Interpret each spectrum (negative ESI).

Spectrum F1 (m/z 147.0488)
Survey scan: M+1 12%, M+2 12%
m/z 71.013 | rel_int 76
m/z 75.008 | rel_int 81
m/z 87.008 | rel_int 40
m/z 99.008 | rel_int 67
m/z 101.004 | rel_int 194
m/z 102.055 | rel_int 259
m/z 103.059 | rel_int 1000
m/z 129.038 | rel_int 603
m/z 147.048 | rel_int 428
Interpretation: The ion is C5H8NO4-. The selected precursor is its M+1 isotope peak. Elutes at 0.8 min. CE 35.

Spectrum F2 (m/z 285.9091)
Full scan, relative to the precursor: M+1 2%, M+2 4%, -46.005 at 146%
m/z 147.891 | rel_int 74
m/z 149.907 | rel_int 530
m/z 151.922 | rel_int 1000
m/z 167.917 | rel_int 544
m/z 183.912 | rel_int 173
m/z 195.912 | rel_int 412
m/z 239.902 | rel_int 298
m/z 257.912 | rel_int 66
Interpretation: Likely inorganic or metal-containing ion. Estimated probability 0.80. Elutes at 0.5 min. CE 35.

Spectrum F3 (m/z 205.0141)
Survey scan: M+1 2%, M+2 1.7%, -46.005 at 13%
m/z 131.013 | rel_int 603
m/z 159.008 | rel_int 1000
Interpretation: Likely inorganic or metal-containing ion. A better scan would help confirm this. Estimated probability 0.78. Elutes at 0.8 min. CE 35.

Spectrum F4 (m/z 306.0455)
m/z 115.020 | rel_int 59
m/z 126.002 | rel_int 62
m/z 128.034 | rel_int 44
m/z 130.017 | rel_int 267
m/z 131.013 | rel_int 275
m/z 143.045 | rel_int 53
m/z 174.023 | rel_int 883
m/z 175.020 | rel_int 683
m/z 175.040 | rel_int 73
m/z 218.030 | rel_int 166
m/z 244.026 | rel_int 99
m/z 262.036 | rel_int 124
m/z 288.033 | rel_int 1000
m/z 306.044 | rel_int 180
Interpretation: Precursor loses H2O to 288.033. Formula: undetermined. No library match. Elutes at 0.8 min. CE 35.

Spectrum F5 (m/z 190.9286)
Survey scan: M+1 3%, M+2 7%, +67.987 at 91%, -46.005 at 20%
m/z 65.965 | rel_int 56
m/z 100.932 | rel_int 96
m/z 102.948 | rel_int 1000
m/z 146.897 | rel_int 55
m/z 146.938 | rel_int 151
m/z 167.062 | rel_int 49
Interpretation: Likely inorganic or metal-containing ion. Estimated probability 0.80. Elutes at 0.6 min. CE 35.

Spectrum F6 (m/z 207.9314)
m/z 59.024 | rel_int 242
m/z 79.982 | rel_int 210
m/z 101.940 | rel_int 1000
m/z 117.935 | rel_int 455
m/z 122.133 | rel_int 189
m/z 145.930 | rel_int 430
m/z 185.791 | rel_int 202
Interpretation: Likely inorganic or metal-containing ion. Estimated probability 0.80. Elutes at 0.5 min. CE 35.

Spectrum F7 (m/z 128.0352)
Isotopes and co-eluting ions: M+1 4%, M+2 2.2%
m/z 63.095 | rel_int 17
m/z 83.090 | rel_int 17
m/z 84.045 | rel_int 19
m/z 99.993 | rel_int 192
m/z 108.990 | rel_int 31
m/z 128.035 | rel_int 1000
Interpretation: The ion is C5H6NO3-. This ion alone may not settle the call. Elutes at 0.8 min. CE 35.

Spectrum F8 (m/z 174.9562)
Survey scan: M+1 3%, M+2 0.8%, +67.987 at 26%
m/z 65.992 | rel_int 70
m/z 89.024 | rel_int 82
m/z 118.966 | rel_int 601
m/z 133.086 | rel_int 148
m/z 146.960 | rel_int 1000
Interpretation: Likely inorganic or metal-containing ion. Estimated probability 0.80. Elutes at 0.6 min. CE 35.

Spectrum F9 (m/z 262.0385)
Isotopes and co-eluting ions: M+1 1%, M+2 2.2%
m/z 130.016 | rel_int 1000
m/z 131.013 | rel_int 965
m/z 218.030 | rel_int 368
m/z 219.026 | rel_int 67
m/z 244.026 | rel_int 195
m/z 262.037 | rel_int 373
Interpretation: Likely metal adduct ion. Estimated probability 0.60. Elutes at 0.8 min. CE 35.

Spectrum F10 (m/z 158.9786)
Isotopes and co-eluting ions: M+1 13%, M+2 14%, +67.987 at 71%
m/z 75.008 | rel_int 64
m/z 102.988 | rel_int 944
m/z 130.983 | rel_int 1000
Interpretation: Probably not a sample metabolite as such: magnesium adduct ion, MgC3H3O6-. Estimated probability 0.86. Elutes at 0.6 min. CE 35.

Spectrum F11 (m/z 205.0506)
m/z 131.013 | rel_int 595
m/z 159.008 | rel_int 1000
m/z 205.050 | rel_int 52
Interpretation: Best ion formula, uncertain: C11H9O4-. A better scan would help confirm this. Estimated probability 0.76. The spectrum may be mixed. Elutes at 0.8 min. CE 35.

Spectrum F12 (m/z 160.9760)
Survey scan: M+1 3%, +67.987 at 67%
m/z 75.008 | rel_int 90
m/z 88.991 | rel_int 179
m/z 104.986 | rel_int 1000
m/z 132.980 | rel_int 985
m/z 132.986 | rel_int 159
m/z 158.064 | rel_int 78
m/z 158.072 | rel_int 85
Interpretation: Likely inorganic or metal-containing ion. A better scan would help confirm this. Estimated probability 0.78. Elutes at 0.6 min. CE 35.

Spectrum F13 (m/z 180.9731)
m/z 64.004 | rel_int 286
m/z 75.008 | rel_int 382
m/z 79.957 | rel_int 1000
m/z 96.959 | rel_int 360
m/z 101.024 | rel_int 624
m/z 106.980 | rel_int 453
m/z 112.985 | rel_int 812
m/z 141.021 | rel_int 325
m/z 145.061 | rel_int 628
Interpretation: Likely inorganic or metal-containing ion. Estimated probability 0.80. The spectrum may be mixed. Elutes at 0.7 min. CE 35.

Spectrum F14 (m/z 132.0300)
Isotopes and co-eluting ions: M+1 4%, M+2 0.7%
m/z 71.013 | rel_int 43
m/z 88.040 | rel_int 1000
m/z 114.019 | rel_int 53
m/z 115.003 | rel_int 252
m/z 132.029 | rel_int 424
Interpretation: [M-H]- of C4H7NO4; best candidate, uncertain: Aspartic acid, NC(CC(=O)O)C(=O)O. Likely class: Carboxylic acids and derivatives. Estimated probability 0.55. Elutes at 0.8 min. CE 35.
Candidates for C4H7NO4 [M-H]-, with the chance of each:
- Aspartic acid, NC(CC(=O)O)C(=O)O, p=55%
- none of these, p=45%
Peaks:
- m/z 71.013 C3H3O2- (CH3NO2 lost)
- m/z 88.040 C3H6NO2- (CO2 lost)
- m/z 114.019 C4H4NO3- (H2O lost)
- m/z 115.003 C4H3O4- (NH3 lost)
- m/z 132.029 C4H6NO4- (precursor)

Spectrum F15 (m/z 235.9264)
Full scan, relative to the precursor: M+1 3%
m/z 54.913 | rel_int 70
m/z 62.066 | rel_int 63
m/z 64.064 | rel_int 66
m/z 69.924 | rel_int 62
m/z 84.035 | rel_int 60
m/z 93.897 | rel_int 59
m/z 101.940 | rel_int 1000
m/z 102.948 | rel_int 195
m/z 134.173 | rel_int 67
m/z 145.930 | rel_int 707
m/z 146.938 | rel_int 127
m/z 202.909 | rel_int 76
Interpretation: Likely inorganic or metal-containing ion. Estimated probability 0.80. Elutes at 0.5 min. CE 35.

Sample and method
Organism or sample type: Homo sapiens
Instrument: Thermo Fusion Tribrid Orbitrap
Study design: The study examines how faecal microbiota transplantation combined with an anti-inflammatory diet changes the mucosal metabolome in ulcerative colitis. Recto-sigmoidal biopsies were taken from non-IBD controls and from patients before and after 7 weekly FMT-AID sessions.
Material: colon biopsy
Clinical group: non-IBD control
Treatment: none (non-IBD control)
Run details: chromatography: Reversed phase; ACQUITY UPLC CSH C18 (100 x 1 mm, 1.7 um); sample source: Biopsy
Study: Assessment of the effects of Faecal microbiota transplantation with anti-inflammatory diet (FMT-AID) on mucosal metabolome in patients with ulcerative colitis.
